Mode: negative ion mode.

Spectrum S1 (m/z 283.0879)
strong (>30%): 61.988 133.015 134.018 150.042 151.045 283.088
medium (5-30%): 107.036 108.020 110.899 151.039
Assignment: Ion formula C10H12N5O5-; adduct and structure open. The selected precursor is its M+1 isotope peak. Confidence 0.96. The spectrum may be mixed. Retention 315 s. Energy setting: 35.

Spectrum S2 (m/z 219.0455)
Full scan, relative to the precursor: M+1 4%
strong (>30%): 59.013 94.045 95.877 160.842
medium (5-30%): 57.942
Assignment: Ion formula C6H14ClO6-; adduct and structure open. The selected precursor is its M+2 isotope peak. Retention 322 s. Energy setting: 35.

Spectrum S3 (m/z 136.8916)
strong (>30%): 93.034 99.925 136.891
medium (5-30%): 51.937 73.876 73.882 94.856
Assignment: Likely inorganic or metal-containing ion. Confidence 0.65. Retention 317 s. Energy setting: 35.

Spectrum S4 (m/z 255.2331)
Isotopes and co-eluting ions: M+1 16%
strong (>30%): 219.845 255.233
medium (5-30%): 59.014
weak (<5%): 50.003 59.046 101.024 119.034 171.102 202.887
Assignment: Ion C16H31O2-, likely [M-H]- of C16H32O2; structure open. Retention 312 s. Energy setting: 35.

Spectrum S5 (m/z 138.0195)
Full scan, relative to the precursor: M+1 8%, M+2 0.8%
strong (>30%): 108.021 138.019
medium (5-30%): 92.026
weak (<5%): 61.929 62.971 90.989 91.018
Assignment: Ion formula C6H4NO3-; adduct and structure open. Retention 321 s. Energy setting: 35.

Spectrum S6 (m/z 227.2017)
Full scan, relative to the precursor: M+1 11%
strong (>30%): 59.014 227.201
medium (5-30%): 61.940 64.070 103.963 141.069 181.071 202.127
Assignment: Ion formula C14H27O2-; adduct and structure open. Retention 321 s. Energy setting: 35.

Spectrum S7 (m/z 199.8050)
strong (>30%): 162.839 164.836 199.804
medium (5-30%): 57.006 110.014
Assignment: Likely inorganic or metal-containing ion. This scan alone may not settle the call. Confidence 0.78. Retention 316 s. Energy setting: 35.

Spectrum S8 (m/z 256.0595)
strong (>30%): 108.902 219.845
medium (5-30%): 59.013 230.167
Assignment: Likely inorganic or metal-containing ion. Confidence 0.80. The spectrum may be mixed. Retention 320 s. Energy setting: 35.

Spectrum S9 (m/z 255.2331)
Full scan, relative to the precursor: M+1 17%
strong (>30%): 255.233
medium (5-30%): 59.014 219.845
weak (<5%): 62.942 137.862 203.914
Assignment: Ion C16H31O2-, likely [M-H]- of C16H32O2; structure open. Confidence 0.73. Retention 323 s. Energy setting: 35.
Annotated peaks: m/z 59.014 C2H3O2- (C14H28 lost) | m/z 255.233 C16H31O2- (precursor)

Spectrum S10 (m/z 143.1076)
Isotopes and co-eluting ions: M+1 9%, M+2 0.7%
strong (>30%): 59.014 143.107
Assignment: Ion C8H15O2-, likely [M-H]- of C8H16O2; structure open. Confidence 0.80. Retention 319 s. Energy setting: 35.
Annotated peaks: m/z 59.014 C2H3O2- (C6H12 lost) | m/z 143.107 C8H15O2- (precursor)
Possible structures for C8H16O2 [M-H]- (probability): Hexyl acetate, CCCCCCOC(C)=O, p=25% | something else, p=75%

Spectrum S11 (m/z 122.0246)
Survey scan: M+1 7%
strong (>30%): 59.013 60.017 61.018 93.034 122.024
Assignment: Best ion formula, uncertain: C6H4NO2-. This scan alone may not settle the call. Retention 314 s. Energy setting: 35.

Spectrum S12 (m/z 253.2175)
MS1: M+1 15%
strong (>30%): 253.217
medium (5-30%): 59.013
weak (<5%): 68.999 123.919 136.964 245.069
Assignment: Best ion formula, uncertain: C16H29O2-. Confidence 0.68. Retention 321 s. Energy setting: 35.
Annotated peaks: m/z 59.013 C2H3O2- (C14H26 lost) | m/z 68.999 C3HO2- (C13H28 lost) | m/z 253.217 C16H29O2- (precursor)
Possible structures for C16H30O2 [M-H]- (probability): 11Z-Tetradecenyl acetate, CCC=CCCCCCCCCCCOC(C)=O, p=25% | something else, p=75%

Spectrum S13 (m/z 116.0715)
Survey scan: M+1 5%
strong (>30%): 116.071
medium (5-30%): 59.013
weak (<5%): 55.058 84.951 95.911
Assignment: Ion formula C5H10NO2-; adduct and structure open. This scan alone may not settle the call. Retention 324 s. Energy setting: 35.

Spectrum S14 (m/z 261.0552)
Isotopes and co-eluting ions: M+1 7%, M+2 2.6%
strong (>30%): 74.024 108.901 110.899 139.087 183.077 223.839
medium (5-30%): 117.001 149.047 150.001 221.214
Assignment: Ion C9H13N2O5S-, likely [M-H]- of C9H14N2O5S; structure open. Likely class: Carboxylic acids and derivatives. Confidence 0.94. Retention 317 s. Energy setting: 35.
Annotated peaks: m/z 74.024 C2H4NO2- (C7H9NO3S lost) | m/z 117.001 C4H5O2S- (C5H8N2O3 lost) | m/z 139.087 C7H11N2O- (C2H2O4S lost) | m/z 150.001 C7H4NOS- (C2H9NO4 lost) | m/z 183.077 C8H11N2O3- (CH2O2S lost)
Possible structures for C9H14N2O5S [M-H]- (probability): O=C(O)CNC(=O)C1CCSCC(C(=O)O)N1 (in silico), p=13% | O=C(O)C(CS)NC(=O)C1CCCN1C(=O)O (in silico), p=4% | something else, p=83%

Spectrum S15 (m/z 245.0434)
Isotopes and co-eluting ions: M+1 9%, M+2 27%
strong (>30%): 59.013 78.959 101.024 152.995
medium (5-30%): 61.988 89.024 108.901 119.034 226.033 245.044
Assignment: Ion formula C6H14O8P-; adduct and structure open. This scan alone may not settle the call. Confidence 0.95. Retention 323 s. Energy setting: 35.
Annotated peaks: m/z 59.013 C2H3O2- (C4H11O6P lost) | m/z 78.959 O3P- (C6H14O5 lost) | m/z 89.024 C3H5O3- (C3H9O5P lost) | m/z 101.024 C4H5O3- (C2H9O5P lost) | m/z 119.034 C4H7O4- (C2H7O4P lost) | m/z 152.995 C3H6O5P- (C3H8O3 lost) | m/z 245.044 C6H14O8P- (precursor)

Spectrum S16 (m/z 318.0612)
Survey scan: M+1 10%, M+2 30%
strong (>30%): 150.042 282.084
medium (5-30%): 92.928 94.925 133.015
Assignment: Likely Guanosine, Nc1nc2c(ncn2C2OC(CO)C(O)C2O)c(=O)[nH]1 (C10H13N5O5, [M+Cl]-). Likely class: Purine nucleosides. Confidence 0.87. Retention 315 s. Energy setting: 35.
Annotated peaks: m/z 150.042 C5H4N5O- (piece *n1cnc2c(=O)[nH]c(N)nc21) | m/z 282.084 C10H12N5O5- (HCl lost)
Possible structures for C10H13N5O5 [M+Cl]- (probability): Guanosine, Nc1nc2c(ncn2C2OC(CO)C(O)C2O)c(=O)[nH]1, p=87% | something else, p=13%

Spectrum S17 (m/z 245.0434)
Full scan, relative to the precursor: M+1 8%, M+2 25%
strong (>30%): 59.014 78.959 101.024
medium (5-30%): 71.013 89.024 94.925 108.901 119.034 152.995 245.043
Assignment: Tentatively glycero-3-phospho-(1'-glycerol), O=P(O)(OCC(O)CO)OCC(O)CO (C6H15O8P, [M-H]-). This scan alone may not settle the call. Confidence 0.53. Retention 318 s. Energy setting: 35.
Annotated peaks: m/z 59.014 C2H3O2- (C4H11O6P lost) | m/z 71.013 C3H3O2- (C3H11O6P lost) | m/z 78.959 O3P- (C6H14O5 lost) | m/z 89.024 C3H5O3- (C3H9O5P lost) | m/z 101.024 C4H5O3- (C2H9O5P lost) | m/z 119.034 C4H7O4- (C2H7O4P lost) | m/z 152.995 C3H6O5P- (C3H8O3 lost) | m/z 245.043 C6H14O8P- (precursor)
Possible structures for C6H15O8P [M-H]- (probability): glycero-3-phospho-(1'-glycerol), O=P(O)(OCC(O)CO)OCC(O)CO, p=53% | something else, p=47%

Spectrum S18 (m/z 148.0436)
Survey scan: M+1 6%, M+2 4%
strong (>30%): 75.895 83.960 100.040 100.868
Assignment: Best ion formula, uncertain: C5H10NO2S-. This scan alone may not settle the call. Much of the strong signal is not assigned to this ion. Retention 324 s. Energy setting: 35.

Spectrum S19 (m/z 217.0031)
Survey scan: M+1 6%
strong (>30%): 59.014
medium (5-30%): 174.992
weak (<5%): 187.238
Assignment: Neutral losses: C2H2O to 174.992. Tentative formulas, best first: C4H11O6P2-, score 0.18. Retention 313 s. Energy setting: 35.

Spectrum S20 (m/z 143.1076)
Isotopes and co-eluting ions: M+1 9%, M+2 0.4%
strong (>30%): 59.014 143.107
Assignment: Ion C8H15O2-, likely [M-H]- of C8H16O2; structure open. Confidence 0.79. Retention 315 s. Energy setting: 35.
Annotated peaks: m/z 59.014 C2H3O2- (C6H12 lost) | m/z 143.107 C8H15O2- (precursor)
Possible structures for C8H16O2 [M-H]- (probability): Hexyl acetate, CCCCCCOC(C)=O, p=9% | octanoate, CCCCCCCC(=O)O, p=9% | something else, p=82%

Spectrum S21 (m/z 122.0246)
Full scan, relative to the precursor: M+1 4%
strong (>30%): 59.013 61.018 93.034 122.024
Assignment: Best ion formula, uncertain: C6H4NO2-. This scan alone may not settle the call. Retention 320 s. Energy setting: 35.

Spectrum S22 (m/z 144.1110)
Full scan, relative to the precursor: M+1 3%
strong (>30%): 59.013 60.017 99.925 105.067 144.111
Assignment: Ion formula C8H15O2-; adduct and structure open. The selected precursor is its M+1 isotope peak. Retention 322 s. Energy setting: 35.

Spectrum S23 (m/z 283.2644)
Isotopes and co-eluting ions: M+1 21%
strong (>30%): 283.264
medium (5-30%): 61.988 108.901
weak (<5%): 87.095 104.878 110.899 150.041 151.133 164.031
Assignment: Best ion formula, uncertain: C18H35O2-. Retention 321 s. Energy setting: 35.

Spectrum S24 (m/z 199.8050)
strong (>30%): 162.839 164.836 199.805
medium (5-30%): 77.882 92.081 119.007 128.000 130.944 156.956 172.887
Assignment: Likely inorganic or metal-containing ion. This scan alone may not settle the call. Confidence 0.78. Retention 311 s. Energy setting: 35.

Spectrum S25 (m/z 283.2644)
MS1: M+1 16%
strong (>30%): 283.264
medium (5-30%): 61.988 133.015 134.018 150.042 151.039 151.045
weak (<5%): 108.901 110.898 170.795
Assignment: Best ion formula, uncertain: C18H35O2-. Retention 316 s. Energy setting: 35.

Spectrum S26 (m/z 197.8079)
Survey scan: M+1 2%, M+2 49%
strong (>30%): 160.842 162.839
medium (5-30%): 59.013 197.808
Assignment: Likely inorganic or metal-containing ion. Confidence 0.80. Retention 318 s. Energy setting: 35.

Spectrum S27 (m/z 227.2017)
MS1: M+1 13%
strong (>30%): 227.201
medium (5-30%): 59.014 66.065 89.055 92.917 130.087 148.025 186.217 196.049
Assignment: Ion formula C14H27O2-; adduct and structure open. Retention 311 s. Energy setting: 35.

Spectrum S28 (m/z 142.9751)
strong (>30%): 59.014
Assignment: Best ion formula, uncertain: C2H4ClO5-. This ion alone may not settle the call. Confidence 0.84. The spectrum may be mixed. Retention 325 s. Energy setting: 35.

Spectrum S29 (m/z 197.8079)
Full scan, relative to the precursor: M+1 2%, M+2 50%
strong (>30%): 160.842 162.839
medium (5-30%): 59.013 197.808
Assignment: Likely inorganic or metal-containing ion. Confidence 0.80. Retention 323 s. Energy setting: 35.

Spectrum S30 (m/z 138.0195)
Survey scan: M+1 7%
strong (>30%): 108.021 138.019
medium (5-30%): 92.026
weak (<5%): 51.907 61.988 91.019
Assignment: Ion formula C6H4NO3-; adduct and structure open. Retention 316 s. Energy setting: 35.

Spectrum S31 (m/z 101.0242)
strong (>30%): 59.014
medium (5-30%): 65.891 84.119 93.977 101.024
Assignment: Ion formula C4H5O3-; adduct and structure open. This scan alone may not settle the call. Confidence 0.98. Retention 320 s. Energy setting: 35.
Annotated peaks: m/z 59.014 C2H3O2- (C2H2O lost) | m/z 101.024 C4H5O3- (precursor)

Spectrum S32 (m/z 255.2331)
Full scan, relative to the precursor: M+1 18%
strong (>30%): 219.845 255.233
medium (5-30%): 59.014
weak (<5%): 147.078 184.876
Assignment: Ion C16H31O2-, likely [M-H]- of C16H32O2; structure open. Retention 317 s. Energy setting: 35.

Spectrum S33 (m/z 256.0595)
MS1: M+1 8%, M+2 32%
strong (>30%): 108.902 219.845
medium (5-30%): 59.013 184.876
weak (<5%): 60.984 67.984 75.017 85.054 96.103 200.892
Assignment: Likely inorganic or metal-containing ion. Confidence 0.80. Retention 314 s. Energy setting: 35.

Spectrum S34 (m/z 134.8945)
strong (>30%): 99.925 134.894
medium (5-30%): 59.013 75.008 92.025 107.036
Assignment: Not annotated. Retention 316 s. Energy setting: 35.

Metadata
Sample origin: Vibrio cholerae
MS platform: Thermo Fusion Orbitrap
Run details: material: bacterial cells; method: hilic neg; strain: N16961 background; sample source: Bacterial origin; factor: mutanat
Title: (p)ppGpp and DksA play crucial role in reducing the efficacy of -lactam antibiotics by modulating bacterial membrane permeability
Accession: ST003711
